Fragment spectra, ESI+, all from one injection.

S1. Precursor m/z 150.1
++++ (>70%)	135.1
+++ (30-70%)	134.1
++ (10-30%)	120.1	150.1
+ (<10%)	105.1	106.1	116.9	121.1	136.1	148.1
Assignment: Ion formula probably C10H16N+. A better scan would help confirm this. RT = 7.0 min

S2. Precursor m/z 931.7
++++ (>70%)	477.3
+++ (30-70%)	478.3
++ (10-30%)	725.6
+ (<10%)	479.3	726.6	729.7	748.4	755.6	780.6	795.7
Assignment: C52H92NaO12+; most likely C26H46O6 as [2M+Na]+. No structure assigned. This ion alone may not settle the call. RT = 8.9 min

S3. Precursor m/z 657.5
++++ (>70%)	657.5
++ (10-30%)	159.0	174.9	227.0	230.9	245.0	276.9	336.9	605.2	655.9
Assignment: Ion formula probably C39H70NaO6+. This spectrum alone may not be enough to confirm it. RT = 10.9 min

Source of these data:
Sample origin: Homo sapiens
Instrument: maXis
Method: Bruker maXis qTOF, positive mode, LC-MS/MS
Material: sputum
Extract: ethyl acetate then methanol
Clinical group: cystic fibrosis
Study: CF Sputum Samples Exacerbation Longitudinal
Tags: cystic fibrosis, sputum
